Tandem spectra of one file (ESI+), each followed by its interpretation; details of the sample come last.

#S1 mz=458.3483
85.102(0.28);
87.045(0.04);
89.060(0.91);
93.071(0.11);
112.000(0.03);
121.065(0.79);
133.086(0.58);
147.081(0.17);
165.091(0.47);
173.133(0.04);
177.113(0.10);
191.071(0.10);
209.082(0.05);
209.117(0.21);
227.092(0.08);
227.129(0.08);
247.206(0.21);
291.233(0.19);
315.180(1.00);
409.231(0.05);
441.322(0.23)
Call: [M+NH4]+ of C25H44O6; a weak lead is CCCCCCCCCc1ccc(OCCOCCOCCOCCOCCO)cc1 or something close to it. Class: Benzene and substituted derivatives. Eluted at 6.9 min.
Fragment ions: 441.322 = C25H45O6+; 315.180 = C16H27O6+; 247.206 = C17H27O+; 227.129 = C12H19O4+; 227.092 = C11H15O5+; 209.117 = C12H17O3+; 209.082 = C11H13O4+; 191.071 = C11H11O3+; 173.133 = C13H17+; 165.091 = C10H13O2+; 147.081 = C10H11O+; 121.065 = C8H9O+; 93.071 = C7H9+; 87.045 = C4H7O2+; 85.102 = C6H13+
Structure candidates for C25H44O6 [M+NH4]+, most likely first: CCCCCCC(C)(C)c1ccc(OCCOCCOCCOCCOCCO)cc1: 0.28; CCCCCCCCCc1ccc(OCCOCCOCCOCCOCCO)cc1: 0.14; not listed: 0.58

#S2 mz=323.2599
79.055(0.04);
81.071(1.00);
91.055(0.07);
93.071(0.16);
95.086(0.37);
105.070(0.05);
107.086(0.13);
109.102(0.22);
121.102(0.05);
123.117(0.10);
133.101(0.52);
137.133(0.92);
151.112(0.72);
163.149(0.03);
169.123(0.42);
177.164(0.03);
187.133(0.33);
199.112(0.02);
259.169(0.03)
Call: Likely formula C20H34O3 ([M+H]+, ion C20H35O3+). Class: Prenol lipids. Eluted at 7.1 min.
Fragment ions: 187.133 = C10H19O3+; 169.123 = C10H17O2+; 151.112 = C10H15O+; 137.133 = C10H17+; 133.101 = C10H13+; 123.117 = C9H15+; 121.102 = C9H13+; 109.102 = C8H13+; 107.086 = C8H11+; 105.070 = C8H9+; 95.086 = C7H11+; 93.071 = C7H9+; 91.055 = C7H7+; 81.071 = C6H9+

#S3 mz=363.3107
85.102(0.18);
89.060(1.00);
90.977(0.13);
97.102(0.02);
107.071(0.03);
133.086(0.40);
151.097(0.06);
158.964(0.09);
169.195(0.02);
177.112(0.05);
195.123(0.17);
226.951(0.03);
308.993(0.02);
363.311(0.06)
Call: [M+H]+ of C20H42O5; a weak lead is 3,6,9,12-Tetraoxatetracosan-1-ol, CCCCCCCCCCCCOCCOCCOCCOCCO or something close to it. Class: Organooxygen compounds. Eluted at 7.3 min.
Fragment ions: 363.311 = precursor; 195.123 = C8H19O5+; 151.097 = C6H15O4+; 85.102 = C6H13+
Structure candidates for C20H42O5 [M+H]+, most likely first: 3,6,9,12-Tetraoxatetracosan-1-ol, CCCCCCCCCCCCOCCOCCOCCOCCO: 0.29; 2-[2-[2-[2-(3-methylundecoxy)ethoxy]ethoxy]ethoxy]ethanol, CCCCCCCCC(C)CCOCCOCCOCCOCCO: 0.03; not listed: 0.68

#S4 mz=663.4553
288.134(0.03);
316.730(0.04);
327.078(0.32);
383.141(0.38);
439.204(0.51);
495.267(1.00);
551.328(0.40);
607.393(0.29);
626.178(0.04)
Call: Likely Tris(2,4-di-tert-butylphenyl)phosphate, CC(C)(C)c1ccc(OP(=O)(Oc2ccc(C(C)(C)C)cc2C(C)(C)C)Oc2ccc(C(C)(C)C)cc2C(C)(C)C)c(C(C)(C)C)c1 (C42H63O4P, [M+H]+). Class: Organic phosphoric acids and derivatives. Eluted at 10.0 min.
Fragment ions: 607.393 = C38H56O4P+; 551.328 = C34H48O4P+; 495.267 = C30H40O4P+; 439.204 = C26H32O4P+; 383.141 = C22H24O4P+; 327.078 = C18H16O4P+
Structure candidates for C42H63O4P [M+H]+, most likely first: Tris(2,4-di-tert-butylphenyl)phosphate, CC(C)(C)c1ccc(OP(=O)(Oc2ccc(C(C)(C)C)cc2C(C)(C)C)Oc2ccc(C(C)(C)C)cc2C(C)(C)C)c(C(C)(C)C)c1: 0.77; tris(3,5-ditert-butylphenyl) phosphate, CC(C)(C)c1cc(OP(=O)(Oc2cc(C(C)(C)C)cc(C(C)(C)C)c2)Oc2cc(C(C)(C)C)cc(C(C)(C)C)c2)cc(C(C)(C)C)c1: 0.04; not listed: 0.19

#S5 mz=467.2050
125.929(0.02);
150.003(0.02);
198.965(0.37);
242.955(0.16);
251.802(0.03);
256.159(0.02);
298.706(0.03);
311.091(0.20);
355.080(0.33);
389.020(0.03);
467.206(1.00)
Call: Candidate ion formulas, none certain: C20H36O10P+ (score 0.17, explains 73%). Eluted at 13.3 min.

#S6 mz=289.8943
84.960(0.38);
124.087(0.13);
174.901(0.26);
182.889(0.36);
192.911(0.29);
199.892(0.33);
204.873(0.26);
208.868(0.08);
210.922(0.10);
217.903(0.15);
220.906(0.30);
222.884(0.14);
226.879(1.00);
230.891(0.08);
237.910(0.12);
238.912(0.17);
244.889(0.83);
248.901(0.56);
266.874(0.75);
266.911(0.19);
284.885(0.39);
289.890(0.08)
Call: Reads as inorganic or metal-containing ion. Eluted at 14.1 min.

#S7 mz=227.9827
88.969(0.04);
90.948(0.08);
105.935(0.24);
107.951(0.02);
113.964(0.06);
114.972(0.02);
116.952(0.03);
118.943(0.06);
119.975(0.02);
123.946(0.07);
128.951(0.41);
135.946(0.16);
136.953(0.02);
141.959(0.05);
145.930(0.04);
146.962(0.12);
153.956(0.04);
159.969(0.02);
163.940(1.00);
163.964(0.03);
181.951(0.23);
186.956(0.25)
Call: Reads as inorganic or metal-containing ion. Eluted at 14.4 min.

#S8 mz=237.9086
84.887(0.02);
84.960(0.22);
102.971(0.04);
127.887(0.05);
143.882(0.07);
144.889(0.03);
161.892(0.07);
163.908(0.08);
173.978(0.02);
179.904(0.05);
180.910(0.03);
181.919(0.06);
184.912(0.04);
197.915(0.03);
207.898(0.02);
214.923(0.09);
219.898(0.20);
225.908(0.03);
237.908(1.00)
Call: Reads as inorganic or metal-containing ion. Eluted at 14.4 min.

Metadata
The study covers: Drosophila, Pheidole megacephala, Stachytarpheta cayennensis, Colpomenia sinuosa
Acquired on: Q Exactive
This injection: material: seawater dissolved organic matter; latitude and longitude as deposited: 21.62 N, 158.02 W; method: C18 reverse phase, positive mode, Q Exactive; extract: methanol (100%)
Dataset: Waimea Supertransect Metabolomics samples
